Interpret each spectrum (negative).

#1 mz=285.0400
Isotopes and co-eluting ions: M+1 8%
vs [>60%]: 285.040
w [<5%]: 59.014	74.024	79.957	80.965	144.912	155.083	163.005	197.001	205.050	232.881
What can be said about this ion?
Best ion formula, uncertain: C15H9O6-. Another ion of the same compound would help confirm this. Eluted at 3.7 min. CE 30.

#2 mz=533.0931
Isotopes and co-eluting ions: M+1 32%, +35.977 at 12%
vs [>60%]: 285.040 [C15H9O6-]
m [5-25%]: 284.032	327.052	489.105
w [<5%]: 57.035	59.014 [C2H3O2-]	71.101	80.965	89.024	96.960	101.024 [C4H5O3-]	113.024 [C5H5O3-]	124.007	145.098	154.064	156.046	163.077	191.050	284.999	286.043
What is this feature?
[M-H]- of C24H22O14; probably Luteolin 7-O-(6''-malonylglucoside), O=C(O)CC(=O)OCC1OC(Oc2cc(O)c3c(=O)cc(-c4ccc(O)c(O)c4)oc3c2)C(O)C(O)C1O or a near isomer. Eluted at 3.7 min. CE 30.
Possible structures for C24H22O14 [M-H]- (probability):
  Luteolin 7-O-(6''-malonylglucoside), O=C(O)CC(=O)OCC1OC(Oc2cc(O)c3c(=O)cc(-c4ccc(O)c(O)c4)oc3c2)C(O)C(O)C1O, p=0.09
  O=C(O)CC(=O)OCC1OC(Oc2cc(O)c3c(=O)c(O)c(-c4ccc(O)cc4)oc3c2)C(O)C(O)C1O, p=0.05
  none of these, p=0.86

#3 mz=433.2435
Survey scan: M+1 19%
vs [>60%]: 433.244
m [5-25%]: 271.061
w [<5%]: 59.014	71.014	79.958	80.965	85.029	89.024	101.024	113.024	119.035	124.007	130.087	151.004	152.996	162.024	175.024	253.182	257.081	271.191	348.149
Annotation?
Losses from the precursor: C6H10O5 to 271.191, C6H12O6 to 253.182. Small ions: 130.087 C6H12NO2-, 119.035 C4H7O4-, 113.024 C5H5O3-, 101.024 C4H5O3-, 89.024 C3H5O3-, 85.029 C4H5O2-, 71.014 C3H3O2-, 59.014 C2H3O2-. Formula: undetermined. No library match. Eluted at 3.7 min. CE 30.

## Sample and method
Organism: Mus musculus
MS platform: Thermo Orbitrap Exploris 120
Study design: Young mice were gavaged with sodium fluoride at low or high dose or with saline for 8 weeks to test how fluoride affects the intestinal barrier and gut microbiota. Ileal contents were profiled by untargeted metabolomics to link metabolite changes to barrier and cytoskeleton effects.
Material: ileal contents
Dose: 24 mg/kg
Treatment: sodium fluoride (gavage)
Extract: 80% methanol-water
Strain: C57BL/6J
Time: 8 weeks
Dataset: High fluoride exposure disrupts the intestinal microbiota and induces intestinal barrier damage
